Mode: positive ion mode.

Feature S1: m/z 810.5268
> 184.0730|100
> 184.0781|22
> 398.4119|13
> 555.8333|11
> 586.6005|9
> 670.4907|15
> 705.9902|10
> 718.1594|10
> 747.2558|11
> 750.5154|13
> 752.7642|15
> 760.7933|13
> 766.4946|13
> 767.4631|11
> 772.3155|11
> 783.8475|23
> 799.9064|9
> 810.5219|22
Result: Tentative composition C44H77NO10P+. The spectrum may be mixed. RT 11.1 min. CE 15.

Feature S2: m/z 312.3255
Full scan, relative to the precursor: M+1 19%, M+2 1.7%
> 116.1074|1 C6H14NO+
> 130.1236|1 C7H16NO+
> 312.3255|100 C20H42NO+ (precursor)
Result: Ion C20H42NO+, likely [M+H]+ of C20H41NO; structure open. Likely class: Fatty Acyls. This scan alone may not settle the call. RT 11.2 min. CE 15.
Possible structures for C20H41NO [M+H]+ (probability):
30% N,N-dimethyloctadecanamide, CCCCCCCCCCCCCCCCCC(=O)N(C)C
70% something else

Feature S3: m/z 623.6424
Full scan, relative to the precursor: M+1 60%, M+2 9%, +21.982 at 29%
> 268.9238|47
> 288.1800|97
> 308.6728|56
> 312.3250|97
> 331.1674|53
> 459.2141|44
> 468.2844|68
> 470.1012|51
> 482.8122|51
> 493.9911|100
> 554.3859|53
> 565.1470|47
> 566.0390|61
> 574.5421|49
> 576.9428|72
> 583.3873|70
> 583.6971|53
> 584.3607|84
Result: Tentative composition C40H83N2O2+. This scan alone may not settle the call. Much of the strong signal is not assigned to this ion. RT 11.2 min. CE 15.

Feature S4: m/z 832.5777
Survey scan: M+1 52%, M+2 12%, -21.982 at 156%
> 184.0716|12
> 341.2993|4
> 489.2362|3 C25H39NaO6P+
> 524.5123|3
> 566.9192|2
> 627.5278|5
> 628.5309|3
> 649.5118|69
> 650.5151|23
> 650.5291|7
> 748.7210|3
> 757.4515|2
> 763.8832|2
> 773.5070|34 C43H75NaO8P+ (C3H9N lost)
> 774.5101|15
> 775.5090|3
> 776.5923|3
> 832.5809|100 C46H84NNaO8P+ (precursor)
Result: Tentative composition C46H84NNaO8P+. RT 11.9 min. CE 15.

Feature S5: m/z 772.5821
> 86.0963|14 C5H12N+
> 184.0738|100 C5H15NO4P+
> 219.1731|8
> 228.2014|7
> 539.5565|7 C39H71+
> 593.3589|7
> 597.7698|5
> 603.6420|6 C42H83O+
> 605.1730|5
> 649.5184|11 C36H74O7P+
> 650.5097|6 C35H73NO7P+
> 663.2742|6
> 680.0209|13
> 713.9564|6
> 742.8568|8
> 748.1282|6
> 759.4622|13
> 772.5800|25 C43H83NO8P+ (precursor)
Result: Tentative composition C43H83NO8P+. The spectrum may be mixed. RT 12.0 min. CE 15.

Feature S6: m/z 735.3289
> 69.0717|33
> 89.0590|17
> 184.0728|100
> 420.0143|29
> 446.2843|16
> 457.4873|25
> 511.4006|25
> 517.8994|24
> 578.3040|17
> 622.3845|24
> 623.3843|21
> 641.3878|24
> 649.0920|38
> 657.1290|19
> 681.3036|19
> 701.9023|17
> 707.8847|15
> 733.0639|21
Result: Unknown. The spectrum may be mixed. RT 12.3 min. CE 15.

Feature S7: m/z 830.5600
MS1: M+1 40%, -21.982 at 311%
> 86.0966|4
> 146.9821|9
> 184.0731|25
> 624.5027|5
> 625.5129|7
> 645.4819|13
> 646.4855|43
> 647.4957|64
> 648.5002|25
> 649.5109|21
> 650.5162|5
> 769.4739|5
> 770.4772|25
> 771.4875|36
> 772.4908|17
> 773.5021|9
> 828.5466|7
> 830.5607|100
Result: Likely the lipid PC 38:6 (C46H80NO8P, [M+Na]+). The selected precursor is its M+2 isotope peak. RT 13.4 min. CE 15.

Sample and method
MS platform: Waters SYNAPT G2-S
